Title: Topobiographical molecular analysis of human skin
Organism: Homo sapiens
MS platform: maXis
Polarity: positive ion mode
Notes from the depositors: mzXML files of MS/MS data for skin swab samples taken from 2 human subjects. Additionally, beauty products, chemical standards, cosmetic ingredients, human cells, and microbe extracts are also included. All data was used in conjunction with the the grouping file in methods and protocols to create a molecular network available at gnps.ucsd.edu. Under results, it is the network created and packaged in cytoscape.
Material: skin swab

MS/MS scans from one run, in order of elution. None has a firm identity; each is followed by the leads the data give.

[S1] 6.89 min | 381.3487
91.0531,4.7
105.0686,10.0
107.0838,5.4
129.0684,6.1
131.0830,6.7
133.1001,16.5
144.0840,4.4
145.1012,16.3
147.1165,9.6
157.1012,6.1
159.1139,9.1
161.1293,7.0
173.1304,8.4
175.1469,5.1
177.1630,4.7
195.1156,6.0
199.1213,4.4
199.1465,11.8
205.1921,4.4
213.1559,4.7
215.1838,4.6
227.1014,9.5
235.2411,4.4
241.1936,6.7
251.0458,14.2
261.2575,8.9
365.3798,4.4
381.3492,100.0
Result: Best ion formula, uncertain: C28H45+. This scan alone may not settle the call.

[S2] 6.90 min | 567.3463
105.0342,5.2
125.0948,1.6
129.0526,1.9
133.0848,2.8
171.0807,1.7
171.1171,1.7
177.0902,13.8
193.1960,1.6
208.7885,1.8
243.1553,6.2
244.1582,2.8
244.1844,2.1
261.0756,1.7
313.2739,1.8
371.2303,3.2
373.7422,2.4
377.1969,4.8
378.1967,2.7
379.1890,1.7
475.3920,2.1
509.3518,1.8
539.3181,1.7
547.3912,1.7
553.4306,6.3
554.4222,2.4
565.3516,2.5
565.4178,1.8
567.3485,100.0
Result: Best ion formula, uncertain: C29H52NaO9+. This ion alone may not settle the call.

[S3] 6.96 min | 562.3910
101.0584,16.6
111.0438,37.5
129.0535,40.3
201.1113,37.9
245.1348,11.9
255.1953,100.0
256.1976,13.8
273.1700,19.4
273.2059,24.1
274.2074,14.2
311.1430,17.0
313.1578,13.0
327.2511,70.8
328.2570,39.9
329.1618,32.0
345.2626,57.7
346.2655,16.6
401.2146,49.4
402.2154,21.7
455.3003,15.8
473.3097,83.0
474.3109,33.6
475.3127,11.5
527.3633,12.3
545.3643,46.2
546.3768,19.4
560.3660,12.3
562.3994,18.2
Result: Precursor loses NH3 to 545.3643. C29H56NO9+; most likely C29H52O9 as [M+NH4]+. No structure assigned.

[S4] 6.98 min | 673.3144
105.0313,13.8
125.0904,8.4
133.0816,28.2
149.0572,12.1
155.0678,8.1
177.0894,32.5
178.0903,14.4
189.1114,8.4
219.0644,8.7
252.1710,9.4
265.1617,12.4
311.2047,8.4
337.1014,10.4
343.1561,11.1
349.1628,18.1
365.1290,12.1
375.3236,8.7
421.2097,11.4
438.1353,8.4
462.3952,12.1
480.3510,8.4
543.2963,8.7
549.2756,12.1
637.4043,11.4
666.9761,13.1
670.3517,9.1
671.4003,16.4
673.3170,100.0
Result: Best ion formula, uncertain: C34H50NaO12+. This ion alone may not settle the call.

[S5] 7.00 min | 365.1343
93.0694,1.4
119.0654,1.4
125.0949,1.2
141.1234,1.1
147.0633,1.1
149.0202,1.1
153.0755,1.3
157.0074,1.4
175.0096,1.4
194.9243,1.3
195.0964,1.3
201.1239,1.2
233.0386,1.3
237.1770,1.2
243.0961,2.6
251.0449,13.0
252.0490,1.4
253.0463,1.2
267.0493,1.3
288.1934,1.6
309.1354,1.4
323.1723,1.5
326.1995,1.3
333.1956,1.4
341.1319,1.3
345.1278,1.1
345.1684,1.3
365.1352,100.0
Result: [M+Na]+ of C20H22O5; a weak lead is Di(propylene glycol) dibenzoate, CC(COCC(C)OC(=O)c1ccccc1)OC(=O)c1ccccc1 or something close to it. This ion alone may not settle the call.

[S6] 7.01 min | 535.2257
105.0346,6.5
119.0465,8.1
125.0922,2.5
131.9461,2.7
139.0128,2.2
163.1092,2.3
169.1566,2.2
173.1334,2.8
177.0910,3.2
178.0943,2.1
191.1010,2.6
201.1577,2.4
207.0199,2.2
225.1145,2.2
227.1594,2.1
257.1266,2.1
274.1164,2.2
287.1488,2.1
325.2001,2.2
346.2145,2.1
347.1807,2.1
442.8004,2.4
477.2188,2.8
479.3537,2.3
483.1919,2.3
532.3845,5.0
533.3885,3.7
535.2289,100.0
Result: C29H36NaO8+; most likely C29H36O8 as [M+Na]+. No structure assigned. This ion alone may not settle the call.

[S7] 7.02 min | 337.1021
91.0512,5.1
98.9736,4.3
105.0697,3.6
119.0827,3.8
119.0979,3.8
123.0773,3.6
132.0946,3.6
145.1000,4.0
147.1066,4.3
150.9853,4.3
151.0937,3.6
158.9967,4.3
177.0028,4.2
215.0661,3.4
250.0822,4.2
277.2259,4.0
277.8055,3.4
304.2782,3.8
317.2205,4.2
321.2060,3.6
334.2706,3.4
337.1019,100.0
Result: The ion is C18H18NaO5+. This ion alone may not settle the call.

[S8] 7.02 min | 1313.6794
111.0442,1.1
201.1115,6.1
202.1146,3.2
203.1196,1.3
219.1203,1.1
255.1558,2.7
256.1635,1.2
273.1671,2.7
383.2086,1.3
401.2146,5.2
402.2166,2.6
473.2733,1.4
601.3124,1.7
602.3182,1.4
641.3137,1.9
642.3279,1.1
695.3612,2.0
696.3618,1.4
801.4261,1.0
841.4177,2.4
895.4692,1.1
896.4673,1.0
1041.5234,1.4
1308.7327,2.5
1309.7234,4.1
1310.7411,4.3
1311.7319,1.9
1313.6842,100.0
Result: C64H106NaO26+; most likely C64H106O26 as [M+Na]+. No structure assigned. This ion alone may not settle the call.

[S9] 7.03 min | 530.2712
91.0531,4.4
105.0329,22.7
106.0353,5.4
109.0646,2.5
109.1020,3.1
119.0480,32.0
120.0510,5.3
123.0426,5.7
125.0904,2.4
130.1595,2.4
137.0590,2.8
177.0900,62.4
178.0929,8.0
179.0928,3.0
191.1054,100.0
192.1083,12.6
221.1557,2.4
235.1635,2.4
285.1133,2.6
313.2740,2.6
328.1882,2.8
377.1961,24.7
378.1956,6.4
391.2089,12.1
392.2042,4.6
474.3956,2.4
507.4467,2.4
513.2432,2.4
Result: C29H40NO8+; most likely C29H36O8 as [M+NH4]+. No structure assigned.

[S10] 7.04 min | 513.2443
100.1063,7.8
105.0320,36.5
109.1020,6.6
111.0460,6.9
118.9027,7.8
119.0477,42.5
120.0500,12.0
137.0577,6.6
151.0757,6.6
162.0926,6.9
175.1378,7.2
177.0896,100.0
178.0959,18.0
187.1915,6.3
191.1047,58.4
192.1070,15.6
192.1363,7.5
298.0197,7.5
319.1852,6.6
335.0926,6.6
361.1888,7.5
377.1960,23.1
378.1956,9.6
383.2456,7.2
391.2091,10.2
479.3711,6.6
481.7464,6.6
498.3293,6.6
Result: Best ion formula, uncertain: C29H37O8+. This ion alone may not settle the call.

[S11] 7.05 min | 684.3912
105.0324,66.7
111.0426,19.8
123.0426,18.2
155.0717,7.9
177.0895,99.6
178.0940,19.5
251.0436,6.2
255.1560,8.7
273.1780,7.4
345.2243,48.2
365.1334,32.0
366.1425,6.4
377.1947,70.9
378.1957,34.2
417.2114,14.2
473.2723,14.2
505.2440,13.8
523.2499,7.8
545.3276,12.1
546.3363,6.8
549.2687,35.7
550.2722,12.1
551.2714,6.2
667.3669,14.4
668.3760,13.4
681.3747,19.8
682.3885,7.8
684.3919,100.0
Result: Precursor loses NH3 to 667.3669. Best ion formula, uncertain: C35H58NO12+.

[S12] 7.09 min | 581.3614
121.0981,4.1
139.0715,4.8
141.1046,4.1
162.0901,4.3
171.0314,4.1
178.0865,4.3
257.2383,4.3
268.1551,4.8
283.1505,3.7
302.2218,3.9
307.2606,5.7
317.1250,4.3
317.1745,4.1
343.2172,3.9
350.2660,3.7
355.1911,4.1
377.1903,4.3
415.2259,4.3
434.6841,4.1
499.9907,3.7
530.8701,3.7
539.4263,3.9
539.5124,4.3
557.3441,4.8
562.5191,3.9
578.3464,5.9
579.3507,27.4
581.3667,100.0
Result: Best ion formula, uncertain: C30H54NaO9+. This ion alone may not settle the call.

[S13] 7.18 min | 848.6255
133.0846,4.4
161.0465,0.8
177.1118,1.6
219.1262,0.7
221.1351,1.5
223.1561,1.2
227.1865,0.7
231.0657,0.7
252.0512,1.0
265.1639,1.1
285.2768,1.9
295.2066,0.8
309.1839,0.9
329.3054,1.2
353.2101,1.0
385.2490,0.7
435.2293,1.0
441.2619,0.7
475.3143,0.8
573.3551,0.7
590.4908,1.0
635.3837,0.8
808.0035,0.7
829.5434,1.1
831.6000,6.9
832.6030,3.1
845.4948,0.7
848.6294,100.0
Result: Precursor loses NH3 to 831.6000. The ion is C42H90NO15+. Likely class: Organooxygen compounds. This scan alone may not settle the call.

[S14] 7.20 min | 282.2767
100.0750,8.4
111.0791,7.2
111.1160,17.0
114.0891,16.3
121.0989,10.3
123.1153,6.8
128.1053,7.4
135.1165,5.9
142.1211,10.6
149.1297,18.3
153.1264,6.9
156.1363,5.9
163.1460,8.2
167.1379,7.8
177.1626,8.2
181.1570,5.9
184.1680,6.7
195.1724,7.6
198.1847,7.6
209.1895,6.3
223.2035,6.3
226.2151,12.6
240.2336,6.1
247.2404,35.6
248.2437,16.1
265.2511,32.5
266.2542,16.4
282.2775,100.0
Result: Precursor loses NH3 to 265.2511, H2O + NH3 to 247.2404, C4H8 to 226.2151, C3H9N to 223.2035. A weak lead: FA 18:1 amide, C18H35NO, [M+H]+.

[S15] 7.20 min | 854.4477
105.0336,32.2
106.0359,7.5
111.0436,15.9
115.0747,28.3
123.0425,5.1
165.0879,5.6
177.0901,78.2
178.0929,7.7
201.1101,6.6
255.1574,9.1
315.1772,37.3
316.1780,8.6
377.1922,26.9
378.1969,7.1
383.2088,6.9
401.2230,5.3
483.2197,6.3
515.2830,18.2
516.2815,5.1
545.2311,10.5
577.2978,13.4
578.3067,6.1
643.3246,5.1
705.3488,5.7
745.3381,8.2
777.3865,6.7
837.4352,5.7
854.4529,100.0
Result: Best ion formula, uncertain: C43H68NO16+.

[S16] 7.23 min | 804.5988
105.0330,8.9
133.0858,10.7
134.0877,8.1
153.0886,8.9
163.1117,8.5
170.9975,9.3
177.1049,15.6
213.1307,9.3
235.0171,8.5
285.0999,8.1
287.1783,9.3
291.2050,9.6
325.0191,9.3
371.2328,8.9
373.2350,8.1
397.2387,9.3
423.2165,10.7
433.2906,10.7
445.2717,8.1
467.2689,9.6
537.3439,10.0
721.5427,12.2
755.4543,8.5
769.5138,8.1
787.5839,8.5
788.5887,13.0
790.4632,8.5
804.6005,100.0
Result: The ion is C40H86NO14+. This scan alone may not settle the call.

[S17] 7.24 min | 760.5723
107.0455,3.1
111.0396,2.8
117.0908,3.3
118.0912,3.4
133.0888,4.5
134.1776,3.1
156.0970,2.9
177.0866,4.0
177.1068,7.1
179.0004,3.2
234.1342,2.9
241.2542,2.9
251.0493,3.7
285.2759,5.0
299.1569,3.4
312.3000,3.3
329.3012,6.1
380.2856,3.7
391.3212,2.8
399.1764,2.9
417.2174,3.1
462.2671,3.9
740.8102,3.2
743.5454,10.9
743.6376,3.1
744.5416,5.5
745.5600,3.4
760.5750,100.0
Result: Precursor loses NH3 to 743.5454. The ion is C38H82NO13+. This scan alone may not settle the call.

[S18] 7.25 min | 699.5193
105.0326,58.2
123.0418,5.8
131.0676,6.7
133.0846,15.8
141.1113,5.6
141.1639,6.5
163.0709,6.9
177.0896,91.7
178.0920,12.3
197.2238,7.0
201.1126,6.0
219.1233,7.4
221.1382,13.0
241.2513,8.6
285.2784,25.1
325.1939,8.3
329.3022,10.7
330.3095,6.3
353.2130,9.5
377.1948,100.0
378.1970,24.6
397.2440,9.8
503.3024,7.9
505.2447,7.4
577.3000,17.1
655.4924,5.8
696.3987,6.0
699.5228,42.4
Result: Best ion formula, uncertain: C36H75O12+. This ion alone may not settle the call.

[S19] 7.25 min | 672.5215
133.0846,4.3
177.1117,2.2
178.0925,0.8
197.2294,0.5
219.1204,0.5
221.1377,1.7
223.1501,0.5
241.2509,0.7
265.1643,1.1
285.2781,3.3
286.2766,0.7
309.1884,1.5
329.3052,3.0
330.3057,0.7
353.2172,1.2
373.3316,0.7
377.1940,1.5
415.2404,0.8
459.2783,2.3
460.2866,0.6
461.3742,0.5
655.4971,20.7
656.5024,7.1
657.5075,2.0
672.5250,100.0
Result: Precursor loses NH3 to 655.4971. C34H74NO11+; most likely C34H70O11 as [M+NH4]+. No structure assigned. Likely class: Organooxygen compounds.
Candidates for C34H70O11 [M+NH4]+, with the chance of each: CCCCCCCCCCCCCCOCCOCCOCCOCCOCCOCCOCCOCCOCCOCCO (0.45); other (0.55)
